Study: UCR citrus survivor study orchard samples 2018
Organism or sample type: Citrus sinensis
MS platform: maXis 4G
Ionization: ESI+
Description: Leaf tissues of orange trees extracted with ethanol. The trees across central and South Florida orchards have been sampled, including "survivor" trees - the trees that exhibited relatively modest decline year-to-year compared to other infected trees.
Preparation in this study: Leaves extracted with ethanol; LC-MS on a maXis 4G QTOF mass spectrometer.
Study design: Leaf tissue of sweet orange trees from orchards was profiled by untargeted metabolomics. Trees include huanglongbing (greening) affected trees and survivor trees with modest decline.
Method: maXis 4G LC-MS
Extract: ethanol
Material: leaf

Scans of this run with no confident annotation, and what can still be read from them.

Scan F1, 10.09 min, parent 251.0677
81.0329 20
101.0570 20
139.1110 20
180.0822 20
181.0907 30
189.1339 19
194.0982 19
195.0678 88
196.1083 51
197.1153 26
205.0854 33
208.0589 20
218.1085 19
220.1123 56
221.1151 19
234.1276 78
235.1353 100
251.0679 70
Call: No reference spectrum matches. Formula: undetermined. Fragments with one fitting formula: 139.1110 C9H15O+, 81.0329 C5H5O+.

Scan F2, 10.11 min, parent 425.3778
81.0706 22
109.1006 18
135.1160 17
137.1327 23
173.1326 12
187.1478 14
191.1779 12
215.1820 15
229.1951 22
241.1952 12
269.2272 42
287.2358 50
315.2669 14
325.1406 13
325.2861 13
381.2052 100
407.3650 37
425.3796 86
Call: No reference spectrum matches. Formula: undetermined. Fragments with one fitting formula: 135.1160 C10H15+, 109.1006 C8H13+.

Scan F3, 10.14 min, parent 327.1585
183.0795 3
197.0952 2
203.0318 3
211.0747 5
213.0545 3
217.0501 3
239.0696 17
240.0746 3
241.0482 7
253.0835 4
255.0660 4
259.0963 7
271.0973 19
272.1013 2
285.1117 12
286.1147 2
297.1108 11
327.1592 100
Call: Ion C20H23O4+, likely [M+H]+ of C20H22O4; structure open. (p = 0.99).
Ranked candidates for C20H22O4 [M+H]+: Dentatin, C=CC(C)(C)c1c2c(c(OC)c3ccc(=O)oc13)C=CC(C)(C)O2 0.29; C=CC(C)(C)c1c(OC)c2c(c3ccc(=O)oc13)OC(C)(C)C=C2 0.17; other 0.54
Annotated peaks: 183.0795: C13H11O+; 197.0952: C14H13O+; 211.0747: C14H11O2+; 213.0545: C13H9O3+; 239.0696: C15H11O3+ (C5H12O lost); 241.0482: C14H9O4+ (C6H14 lost); 259.0963: C15H15O4+ (C5H8 lost); 285.1117: C17H17O4+ (C3H6 lost); 297.1108: C18H17O4+ (C2H6 lost); 327.1592: C20H23O4+ (precursor)

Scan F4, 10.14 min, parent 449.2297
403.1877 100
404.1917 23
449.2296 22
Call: Ion C26H34NaO5+, likely [M+Na]+ of C26H34O5; structure open. (p = 0.82).
Annotated peaks: 403.1877: C24H28NaO4+ (C2H6O lost); 449.2296: C26H34NaO5+ (precursor)

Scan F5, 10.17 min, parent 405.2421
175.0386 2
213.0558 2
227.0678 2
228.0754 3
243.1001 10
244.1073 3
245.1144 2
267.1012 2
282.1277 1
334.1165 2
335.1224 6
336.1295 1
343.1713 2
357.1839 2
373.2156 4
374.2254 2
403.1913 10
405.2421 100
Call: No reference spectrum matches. Formula: undetermined. Mass differences fit CH4O to 373.2156.

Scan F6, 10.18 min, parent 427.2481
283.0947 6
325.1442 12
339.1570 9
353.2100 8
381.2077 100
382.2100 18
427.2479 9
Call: Tentative composition C26H35O5+. Another ion of the same compound would help confirm this.

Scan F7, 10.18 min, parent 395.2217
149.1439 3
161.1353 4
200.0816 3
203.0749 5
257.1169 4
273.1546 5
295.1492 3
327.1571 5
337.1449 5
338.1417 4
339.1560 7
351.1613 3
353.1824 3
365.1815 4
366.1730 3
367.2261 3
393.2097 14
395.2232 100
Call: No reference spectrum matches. Formula: undetermined. Mass differences fit CO to 367.2261.

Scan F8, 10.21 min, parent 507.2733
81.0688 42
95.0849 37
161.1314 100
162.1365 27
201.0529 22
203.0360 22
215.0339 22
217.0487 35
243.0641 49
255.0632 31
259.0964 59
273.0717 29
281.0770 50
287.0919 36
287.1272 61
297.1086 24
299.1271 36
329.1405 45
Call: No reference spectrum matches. Formula: undetermined. Fragments with one fitting formula: 161.1314 C12H17+, 95.0849 C7H11+.

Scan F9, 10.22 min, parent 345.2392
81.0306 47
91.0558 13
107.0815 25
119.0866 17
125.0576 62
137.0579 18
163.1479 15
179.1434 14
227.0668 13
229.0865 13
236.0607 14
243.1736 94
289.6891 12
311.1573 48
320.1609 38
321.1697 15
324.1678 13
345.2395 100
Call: Tentative composition C20H34NaO3+.

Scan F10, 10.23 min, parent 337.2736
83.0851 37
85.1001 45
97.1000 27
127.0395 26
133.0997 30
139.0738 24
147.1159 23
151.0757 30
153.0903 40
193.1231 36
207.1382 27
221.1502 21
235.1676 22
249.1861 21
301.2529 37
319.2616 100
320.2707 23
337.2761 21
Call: Ion C21H37O3+, likely [M+H]+ of C21H36O3; structure open. (p = 0.78).
Annotated peaks: 83.0851: C6H11+; 85.1001: C6H13+; 97.1000: C7H13+; 133.0997: C10H13+; 139.0738: C8H11O2+; 147.1159: C11H15+; 151.0757: C9H11O2+; 153.0903: C9H13O2+; 235.1676: C15H23O2+; 319.2616: C21H35O2+ (H2O lost); 320.2707: C21H36O2+•; 337.2761: C21H37O3+ (precursor)

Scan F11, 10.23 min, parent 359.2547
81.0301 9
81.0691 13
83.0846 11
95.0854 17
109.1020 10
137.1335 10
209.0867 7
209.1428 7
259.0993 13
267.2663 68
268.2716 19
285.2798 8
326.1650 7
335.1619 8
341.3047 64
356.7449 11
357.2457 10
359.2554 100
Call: Ion formula C21H36NaO3+; adduct and structure open. Another ion of the same compound would help confirm this.

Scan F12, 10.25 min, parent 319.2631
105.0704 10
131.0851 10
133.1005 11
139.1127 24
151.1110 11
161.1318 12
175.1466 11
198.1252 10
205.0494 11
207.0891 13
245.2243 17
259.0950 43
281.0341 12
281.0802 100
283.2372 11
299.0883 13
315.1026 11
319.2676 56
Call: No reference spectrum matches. Formula: undetermined. Fragments with one fitting formula: 161.1318 C12H17+, 151.1110 C10H15O+, 133.1005 C10H13+, 131.0851 C10H11+.

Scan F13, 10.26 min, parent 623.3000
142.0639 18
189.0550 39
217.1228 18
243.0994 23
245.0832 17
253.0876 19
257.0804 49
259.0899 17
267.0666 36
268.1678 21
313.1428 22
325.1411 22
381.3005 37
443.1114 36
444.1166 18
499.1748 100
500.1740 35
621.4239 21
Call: Tentative composition C39H43O7+. A better scan would help confirm this.

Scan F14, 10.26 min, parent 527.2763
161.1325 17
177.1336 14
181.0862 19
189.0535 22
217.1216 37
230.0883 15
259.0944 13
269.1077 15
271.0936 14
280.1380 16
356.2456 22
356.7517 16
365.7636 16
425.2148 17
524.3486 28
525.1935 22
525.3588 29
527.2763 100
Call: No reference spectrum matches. Formula: undetermined. Fragments with one fitting formula: 161.1325 C12H17+.

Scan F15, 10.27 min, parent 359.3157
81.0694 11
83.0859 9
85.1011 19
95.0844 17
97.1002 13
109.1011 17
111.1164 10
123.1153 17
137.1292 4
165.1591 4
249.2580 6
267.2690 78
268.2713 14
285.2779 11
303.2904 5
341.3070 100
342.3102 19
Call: Ion formula C21H43O4+; adduct and structure open. A better scan would help confirm this.

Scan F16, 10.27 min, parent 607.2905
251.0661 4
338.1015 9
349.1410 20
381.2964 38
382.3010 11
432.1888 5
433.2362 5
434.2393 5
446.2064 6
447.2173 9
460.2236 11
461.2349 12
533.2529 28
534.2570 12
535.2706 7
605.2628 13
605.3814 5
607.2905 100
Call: Ion C36H39N4O5+, likely [M+H]+ of C36H38N4O5; structure open. A better scan would help confirm this. (p = 0.72).
Annotated peaks: 251.0661: C11H11N2O5+; 338.1015: C19H16NO5+; 349.1410: C22H21O4+; 432.1888: C25H26N3O4+; 446.2064: C26H28N3O4+; 461.2349: C32H31NO2+•; 533.2529: C33H33N4O3+ (C3H6O2 lost); 535.2706: C35H37NO4+•; 607.2905: C36H39N4O5+ (precursor)

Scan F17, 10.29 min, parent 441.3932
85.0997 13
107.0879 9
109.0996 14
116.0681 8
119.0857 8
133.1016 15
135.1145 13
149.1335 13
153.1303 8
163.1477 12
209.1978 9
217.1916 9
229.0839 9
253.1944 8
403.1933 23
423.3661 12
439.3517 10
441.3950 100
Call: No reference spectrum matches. Formula: undetermined. Fragments with one fitting formula: 163.1477 C12H19+, 119.0857 C9H11+.

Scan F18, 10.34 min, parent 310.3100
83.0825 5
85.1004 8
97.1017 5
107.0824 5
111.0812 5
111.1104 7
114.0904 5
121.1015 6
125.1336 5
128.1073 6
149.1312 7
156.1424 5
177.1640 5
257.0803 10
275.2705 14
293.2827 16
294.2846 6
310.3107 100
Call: Probably FA 20:1 amide, C20H39NO, as [M+H]+.

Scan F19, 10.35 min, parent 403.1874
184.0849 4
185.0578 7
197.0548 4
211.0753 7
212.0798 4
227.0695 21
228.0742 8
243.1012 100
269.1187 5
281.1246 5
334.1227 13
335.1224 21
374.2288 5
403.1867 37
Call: Ion C24H28NaO4+, likely [M+Na]+ of C24H28O4; structure open. Another ion of the same compound would help confirm this. (p = 0.73).
Annotated peaks: 211.0753: C14H11O2+; 227.0695: C14H11O3+; 243.1012: C15H15O3+; 403.1867: C24H28NaO4+ (precursor)

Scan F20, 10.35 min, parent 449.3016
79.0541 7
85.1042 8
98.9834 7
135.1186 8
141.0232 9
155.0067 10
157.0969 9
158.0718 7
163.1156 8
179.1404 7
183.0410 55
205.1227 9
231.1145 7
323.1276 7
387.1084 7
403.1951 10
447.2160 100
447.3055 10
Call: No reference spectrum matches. Formula: undetermined. Fragments with one fitting formula: 157.0969 C7H13N2O2+, 79.0541 C6H7+.

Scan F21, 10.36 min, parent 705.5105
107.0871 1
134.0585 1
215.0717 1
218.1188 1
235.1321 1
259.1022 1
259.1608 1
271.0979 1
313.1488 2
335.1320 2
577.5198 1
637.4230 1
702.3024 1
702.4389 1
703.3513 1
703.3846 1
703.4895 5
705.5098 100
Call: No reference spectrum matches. Formula: undetermined.

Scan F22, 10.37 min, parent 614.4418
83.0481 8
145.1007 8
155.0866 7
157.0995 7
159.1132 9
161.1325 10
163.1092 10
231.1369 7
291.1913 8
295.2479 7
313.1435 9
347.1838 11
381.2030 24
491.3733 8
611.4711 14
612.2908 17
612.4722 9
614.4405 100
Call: Tentative composition C37H60NO6+. A better scan would help confirm this.

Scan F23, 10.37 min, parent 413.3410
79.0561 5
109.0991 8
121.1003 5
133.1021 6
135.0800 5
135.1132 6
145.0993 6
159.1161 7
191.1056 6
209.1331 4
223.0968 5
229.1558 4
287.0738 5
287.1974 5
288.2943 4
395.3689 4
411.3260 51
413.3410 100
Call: Tentative composition C28H45O2+.

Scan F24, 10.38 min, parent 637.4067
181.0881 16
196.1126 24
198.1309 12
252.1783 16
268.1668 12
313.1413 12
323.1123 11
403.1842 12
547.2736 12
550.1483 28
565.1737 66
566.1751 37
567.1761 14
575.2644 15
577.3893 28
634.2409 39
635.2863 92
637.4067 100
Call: Tentative composition C37H58NaO7+. A better scan would help confirm this. Some main peaks are unassigned, so the spectrum may be mixed.

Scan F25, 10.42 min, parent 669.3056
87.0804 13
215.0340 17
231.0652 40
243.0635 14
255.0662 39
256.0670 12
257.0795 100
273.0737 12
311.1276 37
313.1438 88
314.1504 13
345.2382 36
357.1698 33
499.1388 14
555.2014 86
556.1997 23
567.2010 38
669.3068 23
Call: Tentative composition C40H45O9+. (p = 0.63).
Annotated peaks: 87.0804: C5H11O+; 215.0340: C12H7O4+; 231.0652: C13H11O4+; 243.0635: C14H11O4+; 257.0795: C15H13O4+; 273.0737: C15H13O5+; 311.1276: C19H19O4+; 314.1504: C19H22O4+•; 499.1388: C29H23O8+; 555.2014: C33H31O8+; 567.2010: C34H31O8+; 669.3068: C40H45O9+ (precursor)
